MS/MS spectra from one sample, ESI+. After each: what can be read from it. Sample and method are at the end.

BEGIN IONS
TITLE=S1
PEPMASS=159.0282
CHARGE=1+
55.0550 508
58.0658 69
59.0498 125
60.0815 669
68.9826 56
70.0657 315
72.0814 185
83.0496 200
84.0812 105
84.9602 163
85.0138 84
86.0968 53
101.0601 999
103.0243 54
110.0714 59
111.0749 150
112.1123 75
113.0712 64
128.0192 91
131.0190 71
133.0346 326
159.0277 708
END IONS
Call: By mass alone: 83.0496 C5H7O+, 59.0498 C3H7O+, 55.0550 C4H7+. No confident formula. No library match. Eluted at 0.4 min.

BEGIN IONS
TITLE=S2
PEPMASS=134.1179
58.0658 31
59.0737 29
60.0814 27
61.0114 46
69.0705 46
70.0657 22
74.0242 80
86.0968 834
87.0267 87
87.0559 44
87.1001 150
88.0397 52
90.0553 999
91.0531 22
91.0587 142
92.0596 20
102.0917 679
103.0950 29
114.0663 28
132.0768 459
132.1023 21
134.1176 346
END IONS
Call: Ion C6H16NO2+, likely [M]+ of C6H16NO2; structure open. This scan alone may not settle the call. Confidence 0.70. Eluted at 0.3 min.
Candidates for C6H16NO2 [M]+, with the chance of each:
16% COC(O)C[N+](C)(C)C (in silico)
84% not listed
Fragment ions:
69.0705 C5H9+ loss of CH7NO2
86.0968 C5H12N+ loss of CH4O2
90.0553 C3H8NO2+ loss of C3H8
102.0917 C5H12NO+ loss of CH4O
134.1176 C6H16NO2+ (precursor)

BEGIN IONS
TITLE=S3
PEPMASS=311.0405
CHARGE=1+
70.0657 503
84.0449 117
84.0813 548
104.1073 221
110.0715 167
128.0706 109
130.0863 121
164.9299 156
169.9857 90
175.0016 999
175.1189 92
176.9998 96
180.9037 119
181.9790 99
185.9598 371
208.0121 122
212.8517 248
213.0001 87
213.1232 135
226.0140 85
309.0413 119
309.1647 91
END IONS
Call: By mass alone: 110.0715 C5H8N3+, 104.1073 C5H14NO+, 84.0813 C5H10N+, 84.0449 C4H6NO+, 70.0657 C4H8N+. No confident formula. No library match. Eluted at 0.3 min.

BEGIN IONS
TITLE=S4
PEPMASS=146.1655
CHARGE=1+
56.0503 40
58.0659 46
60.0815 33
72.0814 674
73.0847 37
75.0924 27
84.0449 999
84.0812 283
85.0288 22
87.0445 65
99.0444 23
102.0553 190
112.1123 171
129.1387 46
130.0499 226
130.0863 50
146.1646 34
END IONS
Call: Ion formula C7H20N3+; adduct and structure open. Some main peaks are unassigned, so the spectrum may be mixed. Eluted at 0.4 min.

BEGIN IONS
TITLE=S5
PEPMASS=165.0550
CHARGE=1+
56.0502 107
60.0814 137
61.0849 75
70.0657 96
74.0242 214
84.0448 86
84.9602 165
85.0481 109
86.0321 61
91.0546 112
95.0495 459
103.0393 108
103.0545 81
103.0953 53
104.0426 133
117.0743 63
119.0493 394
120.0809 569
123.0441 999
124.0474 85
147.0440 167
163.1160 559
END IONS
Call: Losses from the precursor: H2O to 147.0440, C2H2O to 123.0441, CH2O2 to 119.0493, C2H2O3 to 91.0546. By mass alone: 103.0545 C8H7+, 95.0495 C6H7O+, 91.0546 C7H7+, 84.0448 C4H6NO+, 60.0814 C3H10N+, 56.0502 C3H6N+. No confident formula. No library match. Eluted at 0.3 min.

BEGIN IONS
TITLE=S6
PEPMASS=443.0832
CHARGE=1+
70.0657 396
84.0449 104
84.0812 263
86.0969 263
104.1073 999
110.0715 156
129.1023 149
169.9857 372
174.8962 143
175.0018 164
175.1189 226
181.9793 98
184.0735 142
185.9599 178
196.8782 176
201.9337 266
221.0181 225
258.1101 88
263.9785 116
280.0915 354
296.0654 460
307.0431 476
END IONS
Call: By mass alone: 110.0715 C5H8N3+, 104.1073 C5H14NO+, 86.0969 C5H12N+, 84.0812 C5H10N+, 84.0449 C4H6NO+, 70.0657 C4H8N+. No confident formula. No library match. Eluted at 0.3 min.

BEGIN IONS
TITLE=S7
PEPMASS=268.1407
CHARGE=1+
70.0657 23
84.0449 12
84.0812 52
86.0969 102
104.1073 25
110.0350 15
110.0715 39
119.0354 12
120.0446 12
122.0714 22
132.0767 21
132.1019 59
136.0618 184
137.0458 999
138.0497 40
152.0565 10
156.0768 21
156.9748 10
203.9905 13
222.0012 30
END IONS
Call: Ion C11H18N5O3+, likely [M+H]+ of C11H17N5O3; structure open. Likely class: Carboxylic acids and derivatives. Confidence 0.88. Eluted at 0.3 min.
Fragment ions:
84.0812 C5H10N+
86.0969 C5H12N+
132.1019 C6H14NO2+
136.0618 C5H6N5+
137.0458 C5H5N4O+

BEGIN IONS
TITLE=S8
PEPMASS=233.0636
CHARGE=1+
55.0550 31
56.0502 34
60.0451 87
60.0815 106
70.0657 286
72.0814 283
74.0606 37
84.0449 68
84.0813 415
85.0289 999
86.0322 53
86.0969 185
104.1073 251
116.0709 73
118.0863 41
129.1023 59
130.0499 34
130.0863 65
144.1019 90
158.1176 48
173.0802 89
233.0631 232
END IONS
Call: By mass alone: 84.0449 C4H6NO+, 70.0657 C4H8N+, 60.0451 C2H6NO+. No confident formula. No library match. Eluted at 0.4 min.

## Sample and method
Sample origin: Mus musculus
MS platform: Q Exactive Plus
Intestine segment position: B
Treatment: benznidazole
Material: large intestine tissue
Time: 10 days of treatment
Health: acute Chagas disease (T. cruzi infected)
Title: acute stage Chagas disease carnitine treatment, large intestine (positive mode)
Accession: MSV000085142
